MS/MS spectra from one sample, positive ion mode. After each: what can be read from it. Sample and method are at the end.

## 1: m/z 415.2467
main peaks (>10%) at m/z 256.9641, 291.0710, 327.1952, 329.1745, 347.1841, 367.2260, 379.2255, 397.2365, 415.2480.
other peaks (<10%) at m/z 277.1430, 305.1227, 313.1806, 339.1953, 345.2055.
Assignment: Likely formula C25H34O5 ([M+H]+, ion C25H35O5+). Observed at 182 s.

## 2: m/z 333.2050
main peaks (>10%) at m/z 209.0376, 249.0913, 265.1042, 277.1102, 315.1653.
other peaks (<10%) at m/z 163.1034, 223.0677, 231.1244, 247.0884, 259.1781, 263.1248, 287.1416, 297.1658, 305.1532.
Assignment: The ion is C20H29O4+. This scan alone may not settle the call. Much of the strong signal is not assigned to this ion. Observed at 183 s.

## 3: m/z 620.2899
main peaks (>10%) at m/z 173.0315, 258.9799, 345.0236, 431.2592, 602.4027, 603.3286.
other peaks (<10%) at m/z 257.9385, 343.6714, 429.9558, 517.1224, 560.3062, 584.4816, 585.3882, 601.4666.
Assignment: Best ion formula, uncertain: C28H46NO14+. This scan alone may not settle the call. Observed at 185 s.
Chance of each structure for C28H45NO14 [M+H]+: 0.11 O=C(O)CCCCC(=O)OCCOCCOCCOCCOCCOCCOCCOCCOc1ccc([N+](=O)[O-])cc1; 0.89 none of these
Peak formulas, by exact mass: 173.0315 C6H7NO5+•

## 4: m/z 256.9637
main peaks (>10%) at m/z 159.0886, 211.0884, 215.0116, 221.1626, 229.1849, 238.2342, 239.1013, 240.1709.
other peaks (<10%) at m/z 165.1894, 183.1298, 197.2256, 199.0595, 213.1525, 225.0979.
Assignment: Reads as inorganic or metal-containing ion. This scan alone may not settle the call. Observed at 186 s.

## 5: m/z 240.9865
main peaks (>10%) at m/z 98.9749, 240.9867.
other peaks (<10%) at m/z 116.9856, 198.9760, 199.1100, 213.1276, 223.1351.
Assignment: Reads as inorganic or metal-containing ion. Observed at 190 s.

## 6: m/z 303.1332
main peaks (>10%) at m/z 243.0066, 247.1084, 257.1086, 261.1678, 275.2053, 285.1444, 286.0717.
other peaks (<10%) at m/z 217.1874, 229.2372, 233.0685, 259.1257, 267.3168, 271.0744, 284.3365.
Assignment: Best ion formula, uncertain: C16H19N2O4+. This scan alone may not settle the call. Much of the strong signal is not assigned to this ion. Observed at 192 s.

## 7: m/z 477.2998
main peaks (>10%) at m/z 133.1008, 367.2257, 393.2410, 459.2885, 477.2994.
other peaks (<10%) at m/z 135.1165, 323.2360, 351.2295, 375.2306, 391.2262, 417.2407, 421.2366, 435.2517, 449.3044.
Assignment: Best ion formula, uncertain: C31H41O4+. May be an in-source fragment. Observed at 194 s.
Peak formulas, by exact mass: 477.2994 C31H41O4+ (precursor); 459.2885 C31H39O3+ (H2O lost); 449.3044 C30H41O3+ (CO lost); 435.2517 C28H35O4+ (C3H6 lost); 421.2366 C27H33O4+ (C4H8 lost); 417.2407 C28H33O3+ (C3H8O lost); 393.2410 C26H33O3+ (C5H8O lost); 391.2262 C26H31O3+ (C5H10O lost); 375.2306 C26H31O2+; 367.2257 C24H31O3+; 351.2295 C24H31O2+; 323.2360 C23H31O+; 135.1165 C10H15+; 133.1008 C10H13+

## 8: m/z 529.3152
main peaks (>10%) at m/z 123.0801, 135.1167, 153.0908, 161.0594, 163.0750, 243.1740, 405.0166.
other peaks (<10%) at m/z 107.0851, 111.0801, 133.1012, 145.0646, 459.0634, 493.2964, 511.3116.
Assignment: Fragments with one fitting formula: 153.0908 C9H13O2+, 135.1167 C10H15+, 133.1012 C10H13+, 123.0801 C8H11O+, 111.0801 C7H11O+, 107.0851 C8H11+. Ranked ion formulas (unconfirmed): C31H45O7+ (78% of fragment height). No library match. Observed at 194 s.

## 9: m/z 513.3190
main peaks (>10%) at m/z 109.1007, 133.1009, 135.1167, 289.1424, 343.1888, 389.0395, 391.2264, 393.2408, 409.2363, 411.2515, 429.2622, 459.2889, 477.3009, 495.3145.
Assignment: Likely formula C31H44O6 ([M+H]+, ion C31H45O6+). Observed at 196 s.
Peak formulas, by exact mass: 459.2889 C31H39O3+ (3 H2O lost); 429.2622 C26H37O5+ (C5H8O lost); 411.2515 C26H35O4+; 409.2363 C26H33O4+; 393.2408 C26H33O3+; 343.1888 C21H27O4+; 289.1424 C17H21O4+; 135.1167 C10H15+; 133.1009 C10H13+; 109.1007 C8H13+

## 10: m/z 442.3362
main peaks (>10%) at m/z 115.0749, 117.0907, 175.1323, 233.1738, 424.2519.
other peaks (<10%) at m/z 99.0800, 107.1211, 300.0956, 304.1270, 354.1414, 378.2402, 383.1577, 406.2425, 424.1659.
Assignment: [M+NH4]+ of C21H44O8, probably PPG (7), CC(O)COC(C)COC(C)COC(C)COC(C)COC(C)COC(C)CO. Likely class: Organooxygen compounds. Observed at 198 s.
Chance of each structure for C21H44O8 [M+NH4]+: 0.73 PPG (7), CC(O)COC(C)COC(C)COC(C)COC(C)COC(C)COC(C)CO; 0.27 none of these
Peak formulas, by exact mass: 233.1738 C12H25O4+; 175.1323 C9H19O3+; 117.0907 C6H13O2+; 115.0749 C6H11O2+; 99.0800 C6H11O+

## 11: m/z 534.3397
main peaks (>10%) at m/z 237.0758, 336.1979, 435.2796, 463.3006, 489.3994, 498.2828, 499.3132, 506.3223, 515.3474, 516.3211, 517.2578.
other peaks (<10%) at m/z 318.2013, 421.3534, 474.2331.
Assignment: Best ion formula, uncertain: C26H44N7O5+. This scan alone may not settle the call. Much of the strong signal is not assigned to this ion. Observed at 202 s.

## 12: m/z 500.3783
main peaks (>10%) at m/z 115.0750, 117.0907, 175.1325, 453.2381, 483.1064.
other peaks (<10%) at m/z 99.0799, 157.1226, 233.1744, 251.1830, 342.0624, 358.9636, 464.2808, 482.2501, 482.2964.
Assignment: [M+NH4]+ of C24H50O9, probably PPG (8), CC(O)COC(C)COC(C)COC(C)COC(C)COC(C)COC(C)COC(C)CO. Likely class: Organooxygen compounds. Observed at 207 s.
Chance of each structure for C24H50O9 [M+NH4]+: 0.86 PPG (8), CC(O)COC(C)COC(C)COC(C)COC(C)COC(C)COC(C)COC(C)CO; 0.14 none of these
Peak formulas, by exact mass: 233.1744 C12H25O4+; 175.1325 C9H19O3+; 117.0907 C6H13O2+; 115.0750 C6H11O2+

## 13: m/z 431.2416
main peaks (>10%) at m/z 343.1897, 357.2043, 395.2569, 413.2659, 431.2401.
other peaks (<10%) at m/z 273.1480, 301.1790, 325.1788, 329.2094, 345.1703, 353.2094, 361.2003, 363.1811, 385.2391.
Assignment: Likely formula C25H34O6 ([M+H]+, ion C25H35O6+). Much of the strong signal is not assigned to this ion. Observed at 209 s.

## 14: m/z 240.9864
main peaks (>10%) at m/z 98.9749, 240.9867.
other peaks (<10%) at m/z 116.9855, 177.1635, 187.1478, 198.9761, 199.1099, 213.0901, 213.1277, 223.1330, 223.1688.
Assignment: Reads as inorganic or metal-containing ion. Observed at 210 s.

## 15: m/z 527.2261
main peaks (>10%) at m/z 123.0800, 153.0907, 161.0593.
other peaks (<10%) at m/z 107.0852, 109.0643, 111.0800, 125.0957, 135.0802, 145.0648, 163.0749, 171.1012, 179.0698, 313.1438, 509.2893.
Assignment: Ranked ion formulas (unconfirmed): C29H35O9+ (96% of fragment height). Assuming C29H35O9+: assigned ions: 179.0698 C10H11O3+, 171.1012 C9H15O3+, 161.0593 C10H9O2+, 153.0907 C9H13O2+, 123.0800 C8H11O+, 111.0800 C7H11O+. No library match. Observed at 211 s.

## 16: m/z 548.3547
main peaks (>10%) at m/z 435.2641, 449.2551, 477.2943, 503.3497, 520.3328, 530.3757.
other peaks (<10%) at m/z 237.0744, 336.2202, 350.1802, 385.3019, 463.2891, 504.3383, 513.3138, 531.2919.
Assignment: Likely formula C27H45N7O5 ([M+H]+, ion C27H46N7O5+). This scan alone may not settle the call. Observed at 220 s.
Peak formulas, by exact mass: 520.3328 C26H44N6O5+•; 477.2943 C27H37N6O2+ (H9NO3 lost); 463.2891 C24H39N4O5+ (C3H7N3 lost); 350.1802 C16H24N5O4+; 237.0744 C12H13O5+

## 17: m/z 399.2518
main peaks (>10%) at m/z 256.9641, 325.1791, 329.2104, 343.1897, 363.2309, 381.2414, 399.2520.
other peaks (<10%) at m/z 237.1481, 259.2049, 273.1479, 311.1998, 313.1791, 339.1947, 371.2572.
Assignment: Likely formula C25H34O4 ([M+H]+, ion C25H35O4+). Observed at 220 s.
Chance of each structure for C25H34O4 [M+H]+: 0.14 C=C(C)C1CC23C(=O)C(C(=O)C(C)C)=C(O)C(CC=C(C)C)(CC2C1(C)C)C3=O; 0.05 CC(C)=CCC1(CC=C(C)C)C(=O)C(C(=O)C(C)C)=C(O)C2=C1OC(C)(C)C=C2; 0.81 none of these
Peak formulas, by exact mass: 399.2520 C25H35O4+ (precursor); 381.2414 C25H33O3+ (H2O lost); 371.2572 C24H35O3+ (CO lost); 363.2309 C25H31O2+ (2 H2O lost); 343.1897 C21H27O4+ (C4H8 lost); 339.1947 C22H27O3+ (C3H8O lost); 329.2104 C21H29O3+ (C4H6O lost); 325.1791 C21H25O3+ (C4H10O lost); 313.1791 C20H25O3+ (C5H10O lost); 311.1998 C21H27O2+ (C4H8O2 lost); 273.1479 C17H21O3+; 259.2049 C18H27O+; 237.1481 C14H21O3+

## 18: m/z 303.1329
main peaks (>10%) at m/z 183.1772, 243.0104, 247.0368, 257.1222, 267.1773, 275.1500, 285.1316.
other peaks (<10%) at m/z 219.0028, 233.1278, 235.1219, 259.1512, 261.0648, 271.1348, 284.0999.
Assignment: Best ion formula, uncertain: C16H19N2O4+. This scan alone may not settle the call. Much of the strong signal is not assigned to this ion. Observed at 222 s.

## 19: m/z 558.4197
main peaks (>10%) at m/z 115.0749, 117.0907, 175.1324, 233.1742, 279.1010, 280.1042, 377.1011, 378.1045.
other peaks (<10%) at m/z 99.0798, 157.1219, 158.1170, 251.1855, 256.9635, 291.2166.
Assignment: [M+NH4]+ of C27H56O10; best candidate, uncertain: PPG (9), CC(O)COC(C)COC(C)COC(C)COC(C)COC(C)COC(C)COC(C)COC(C)CO. Likely class: Organooxygen compounds. Observed at 223 s.
Chance of each structure for C27H56O10 [M+NH4]+: 0.65 PPG (9), CC(O)COC(C)COC(C)COC(C)COC(C)COC(C)COC(C)COC(C)COC(C)CO; 0.35 none of these
Peak formulas, by exact mass: 233.1742 C12H25O4+; 175.1324 C9H19O3+; 117.0907 C6H13O2+; 115.0749 C6H11O2+

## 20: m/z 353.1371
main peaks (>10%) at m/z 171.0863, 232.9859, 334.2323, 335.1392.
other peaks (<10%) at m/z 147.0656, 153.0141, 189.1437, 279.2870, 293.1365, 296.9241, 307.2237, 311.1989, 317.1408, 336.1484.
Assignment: The ion is C21H21O5+. This scan alone may not settle the call. Much of the strong signal is not assigned to this ion. Observed at 225 s.

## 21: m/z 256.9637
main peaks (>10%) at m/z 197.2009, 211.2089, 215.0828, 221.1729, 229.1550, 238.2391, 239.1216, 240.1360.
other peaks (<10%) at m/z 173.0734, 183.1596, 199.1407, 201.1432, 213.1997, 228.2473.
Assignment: Reads as inorganic or metal-containing ion. This scan alone may not settle the call. Observed at 225 s.

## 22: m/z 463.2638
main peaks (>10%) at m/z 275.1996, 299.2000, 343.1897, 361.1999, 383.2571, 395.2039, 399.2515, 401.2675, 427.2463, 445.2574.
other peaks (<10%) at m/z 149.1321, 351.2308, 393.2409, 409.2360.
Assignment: Fragments with one fitting formula: 149.1321 C11H17+. No confident formula. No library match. Observed at 227 s.

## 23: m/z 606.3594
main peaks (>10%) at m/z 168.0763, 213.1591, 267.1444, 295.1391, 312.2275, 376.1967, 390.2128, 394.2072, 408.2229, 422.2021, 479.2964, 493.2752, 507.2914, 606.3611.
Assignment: Fragments with one fitting formula: 168.0763 C7H10N3O2+. No confident formula. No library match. Observed at 232 s.

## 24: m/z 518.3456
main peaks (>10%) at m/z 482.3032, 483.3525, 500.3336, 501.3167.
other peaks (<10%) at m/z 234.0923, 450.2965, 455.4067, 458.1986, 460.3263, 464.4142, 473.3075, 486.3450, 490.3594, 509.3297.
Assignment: Best ion formula, uncertain: C30H48NO6+. This scan alone may not settle the call. Observed at 235 s.
Peak formulas, by exact mass: 500.3336 C30H46NO5+ (H2O lost); 482.3032 C30H42O5+•

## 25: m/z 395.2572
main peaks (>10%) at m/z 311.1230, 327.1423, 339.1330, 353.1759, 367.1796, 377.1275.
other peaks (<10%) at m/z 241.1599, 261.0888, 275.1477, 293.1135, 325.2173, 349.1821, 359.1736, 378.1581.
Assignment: The ion is C26H35O3+. Another ion of the same compound would help confirm this. Much of the strong signal is not assigned to this ion. Observed at 237 s.

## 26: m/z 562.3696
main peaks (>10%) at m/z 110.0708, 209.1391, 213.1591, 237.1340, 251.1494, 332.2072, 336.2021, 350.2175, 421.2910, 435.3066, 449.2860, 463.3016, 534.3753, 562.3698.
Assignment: Likely formula C28H47N7O5 ([M+H]+, ion C28H48N7O5+). Likely class: Carboxylic acids and derivatives. Observed at 239 s.
Peak formulas, by exact mass: 562.3698 C28H48N7O5+ (precursor); 534.3753 C27H48N7O4+ (CO lost); 463.3016 C23H39N6O4+ (C5H9NO lost); 449.2860 C22H37N6O4+; 435.3066 C22H39N6O3+; 421.2910 C21H37N6O3+; 350.2175 C17H28N5O3+; 336.2021 C16H26N5O3+; 332.2072 C17H26N5O2+; 251.1494 C12H19N4O2+; 237.1340 C11H17N4O2+; 213.1591 C11H21N2O2+; 209.1391 C10H17N4O+; 110.0708 C5H8N3+

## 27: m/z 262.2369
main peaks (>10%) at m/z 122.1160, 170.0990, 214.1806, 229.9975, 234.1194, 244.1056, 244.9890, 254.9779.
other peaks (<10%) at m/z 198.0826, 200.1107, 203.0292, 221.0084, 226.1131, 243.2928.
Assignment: Best ion formula, uncertain: C14H32NO3+. Much of the strong signal is not assigned to this ion. Observed at 242 s.

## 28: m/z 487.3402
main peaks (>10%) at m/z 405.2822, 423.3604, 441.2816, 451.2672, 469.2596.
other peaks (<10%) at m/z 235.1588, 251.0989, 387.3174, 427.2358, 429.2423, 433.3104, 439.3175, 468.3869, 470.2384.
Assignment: Best ion formula, uncertain: C30H47O5+. Much of the strong signal is not assigned to this ion. Observed at 243 s.

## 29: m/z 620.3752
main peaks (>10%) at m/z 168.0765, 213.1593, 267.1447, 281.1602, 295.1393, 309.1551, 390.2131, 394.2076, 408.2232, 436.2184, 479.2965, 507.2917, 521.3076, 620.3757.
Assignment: No confident formula. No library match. Observed at 245 s.

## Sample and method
Source given for the study: soil microbial community
Mass spectrometer: LTQ Orbitrap Velos Pro
Time: 20 min after wet-up
Method: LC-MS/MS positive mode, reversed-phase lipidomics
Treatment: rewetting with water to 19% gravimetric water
Material: arid grassland soil
Study: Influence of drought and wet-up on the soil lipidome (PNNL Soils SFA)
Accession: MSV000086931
